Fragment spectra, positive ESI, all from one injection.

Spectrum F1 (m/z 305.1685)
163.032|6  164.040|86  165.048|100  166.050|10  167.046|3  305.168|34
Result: Tentative formulas, best first: C17H25N2OS+ 0.71. If right, neutral C17H24N2OS, [M+H]+. Assuming C17H25N2OS+: fragment formulas: 165.048 C8H9N2S+, 163.032 C8H7N2S+. It comes off at 352 s.

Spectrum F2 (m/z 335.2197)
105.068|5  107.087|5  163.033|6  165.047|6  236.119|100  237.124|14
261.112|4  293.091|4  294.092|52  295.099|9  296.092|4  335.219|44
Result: Best ion formula, uncertain: C18H32NaO4+. A better scan would help confirm this. It comes off at 357 s.

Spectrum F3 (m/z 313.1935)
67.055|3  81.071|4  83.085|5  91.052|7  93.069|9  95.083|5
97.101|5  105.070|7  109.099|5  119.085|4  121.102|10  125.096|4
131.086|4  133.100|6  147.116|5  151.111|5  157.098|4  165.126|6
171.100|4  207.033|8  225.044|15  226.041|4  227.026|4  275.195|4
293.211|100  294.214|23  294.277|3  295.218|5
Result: By mass alone: 105.070 C8H9+, 97.101 C7H13+. It comes off at 364 s.

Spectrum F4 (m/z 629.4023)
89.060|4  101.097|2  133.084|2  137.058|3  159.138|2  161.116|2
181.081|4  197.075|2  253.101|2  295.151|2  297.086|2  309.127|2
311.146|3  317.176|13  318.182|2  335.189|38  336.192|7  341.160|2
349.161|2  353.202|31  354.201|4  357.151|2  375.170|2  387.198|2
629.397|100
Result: Best ion formula, uncertain: C35H58NaO8+. A better scan would help confirm this. It comes off at 391 s.

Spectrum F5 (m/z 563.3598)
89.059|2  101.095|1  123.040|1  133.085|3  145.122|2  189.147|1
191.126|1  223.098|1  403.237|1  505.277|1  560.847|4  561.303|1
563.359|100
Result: Best ion formula, uncertain: C32H51O8+. A better scan would help confirm this. It comes off at 395 s.

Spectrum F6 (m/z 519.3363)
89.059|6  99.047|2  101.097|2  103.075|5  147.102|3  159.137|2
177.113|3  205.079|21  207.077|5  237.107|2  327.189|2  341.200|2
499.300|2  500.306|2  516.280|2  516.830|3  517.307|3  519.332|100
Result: By mass alone: 147.102 C7H15O3+, 103.075 C5H11O2+, 89.059 C4H9O2+. It comes off at 397 s.

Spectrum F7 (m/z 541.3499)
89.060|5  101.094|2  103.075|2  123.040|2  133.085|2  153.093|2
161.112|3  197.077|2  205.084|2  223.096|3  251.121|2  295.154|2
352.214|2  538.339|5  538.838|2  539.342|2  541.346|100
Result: Best ion formula, uncertain: C31H50NaO6+. It comes off at 397 s.

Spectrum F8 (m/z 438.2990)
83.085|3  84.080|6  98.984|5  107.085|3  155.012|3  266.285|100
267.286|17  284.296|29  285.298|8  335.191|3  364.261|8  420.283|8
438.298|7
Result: The ion is C21H45NO6P+. It comes off at 398 s.

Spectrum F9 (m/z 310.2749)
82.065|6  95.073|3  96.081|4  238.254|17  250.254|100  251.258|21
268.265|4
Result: Precursor loses C2H4O2 to 250.254. By mass alone: 82.065 C5H8N+. It comes off at 400 s.

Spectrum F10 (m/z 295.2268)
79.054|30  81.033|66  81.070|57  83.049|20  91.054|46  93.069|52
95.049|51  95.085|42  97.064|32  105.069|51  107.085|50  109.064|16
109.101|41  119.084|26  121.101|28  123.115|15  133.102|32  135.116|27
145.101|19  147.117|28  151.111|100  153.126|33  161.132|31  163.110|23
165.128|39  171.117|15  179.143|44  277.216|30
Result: A weak lead: FA 18:3;O, C18H30O3, [M+H]+. It comes off at 403 s.
Assigned peaks: 79.054 C6H7+ | 81.033 C5H5O+ | 81.070 C6H9+ | 83.049 C5H7O+ | 91.054 C7H7+ | 93.069 C7H9+ | 95.049 C6H7O+ | 95.085 C7H11+ | 97.064 C6H9O+ | 105.069 C8H9+ | 107.085 C8H11+ | 109.064 C7H9O+ | 109.101 C8H13+ | 119.084 C9H11+ | 121.101 C9H13+ | 135.116 C10H15+ | 145.101 C11H13+ | 147.117 C11H15+ | 151.111 C10H15O+ | 161.132 C12H17+ | 179.143 C12H19O+ | 277.216 C18H29O2+ (H2O lost)

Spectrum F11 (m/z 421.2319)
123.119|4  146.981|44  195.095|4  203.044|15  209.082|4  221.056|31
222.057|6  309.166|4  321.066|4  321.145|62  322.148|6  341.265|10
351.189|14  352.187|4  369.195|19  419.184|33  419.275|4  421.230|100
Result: The ion is C18H39NaO7P+. A better scan would help confirm this. It comes off at 404 s.

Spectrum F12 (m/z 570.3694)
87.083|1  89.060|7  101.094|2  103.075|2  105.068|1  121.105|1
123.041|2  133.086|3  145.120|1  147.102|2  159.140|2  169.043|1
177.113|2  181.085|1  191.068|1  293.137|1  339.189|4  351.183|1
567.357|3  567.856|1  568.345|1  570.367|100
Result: By mass alone: 147.102 C7H15O3+, 133.086 C6H13O3+, 103.075 C5H11O2+, 89.060 C4H9O2+. It comes off at 408 s.

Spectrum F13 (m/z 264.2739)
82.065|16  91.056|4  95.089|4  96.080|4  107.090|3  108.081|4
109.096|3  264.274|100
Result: No annotation. It comes off at 422 s.

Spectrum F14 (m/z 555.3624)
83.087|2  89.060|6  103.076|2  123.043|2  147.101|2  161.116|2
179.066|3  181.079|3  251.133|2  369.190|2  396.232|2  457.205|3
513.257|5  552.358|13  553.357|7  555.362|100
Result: By mass alone: 147.101 C7H15O3+, 123.043 C7H7O2+. It comes off at 428 s.

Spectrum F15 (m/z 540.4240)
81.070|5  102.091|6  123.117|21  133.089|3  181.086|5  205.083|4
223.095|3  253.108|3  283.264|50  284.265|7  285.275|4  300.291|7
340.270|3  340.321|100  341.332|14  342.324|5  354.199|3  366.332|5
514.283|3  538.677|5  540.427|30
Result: The ion is C31H58NO6+. It comes off at 444 s.

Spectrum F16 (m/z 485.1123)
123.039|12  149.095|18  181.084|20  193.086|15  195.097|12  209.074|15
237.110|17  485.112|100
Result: Best ion formula, uncertain: C23H21F3N2NaO3S+. This ion alone may not settle the call. It comes off at 461 s.
Assigned peaks: 123.039 C3H8FN2S+ | 149.095 C10H13O+ | 181.084 C8H15F2S+ | 237.110 C14H18FS+ | 485.112 C23H21F3N2NaO3S+ precursor

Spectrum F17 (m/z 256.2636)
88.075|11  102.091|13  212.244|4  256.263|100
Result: Ion C16H34NO+, likely [M+H]+ of C16H33NO; structure open. It comes off at 465 s.
Chance of each structure for C16H33NO [M+H]+: Palmitamide, CCCCCCCCCCCCCCCC(N)=O 0.30 | N-tetradecylacetamide, CCCCCCCCCCCCCCNC(C)=O 0.11 | N-(12-methyltridecyl)acetamide, CC(=O)NCCCCCCCCCCCC(C)C 0.08 | N-methylpentadecanamide, CCCCCCCCCCCCCCC(=O)NC 0.04 | not listed 0.47
Assigned peaks: 88.075 C4H10NO+ | 102.091 C5H12NO+ | 256.263 C16H34NO+ precursor

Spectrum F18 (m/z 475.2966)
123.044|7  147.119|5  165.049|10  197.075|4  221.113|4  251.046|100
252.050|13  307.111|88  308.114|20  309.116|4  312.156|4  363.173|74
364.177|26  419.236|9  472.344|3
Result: Best ion formula, uncertain: C28H44O4P+. A better scan would help confirm this. It comes off at 483 s.

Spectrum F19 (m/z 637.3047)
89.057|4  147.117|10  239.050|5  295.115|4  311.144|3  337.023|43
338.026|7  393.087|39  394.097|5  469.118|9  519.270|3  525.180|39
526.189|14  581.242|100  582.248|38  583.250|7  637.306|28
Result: Best ion formula, uncertain: C33H51O8P2+. It comes off at 490 s.
Chance of each structure for C33H50O8P2 [M+H]+: CC(C)(C)c1ccc(OP2(=O)OCC3(CO2)COP(=O)(Oc2ccc(C(C)(C)C)cc2C(C)(C)C)OC3)c(C(C)(C)C)c1 0.47 | not listed 0.53
Assigned peaks: 147.117 C11H15+ | 337.023 C11H15O8P2+ | 525.180 C25H35O8P2+ | 581.242 C29H43O8P2+ (C4H8 lost) | 637.306 C33H51O8P2+ precursor

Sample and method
Organism: Ceratotherium simum simum
MS platform: maXis
Preparation in this study: Serum extracted with methanol; C18 reversed-phase UHPLC on Bruker maXis Q-TOF, positive mode LC-MS/MS.
Study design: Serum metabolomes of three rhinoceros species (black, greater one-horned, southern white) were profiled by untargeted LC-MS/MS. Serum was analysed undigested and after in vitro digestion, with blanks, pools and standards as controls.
Sample metadata: treatment: digested; material: serum; extract: methanol
Dataset: SD Zoo - Rhino serum - 2020
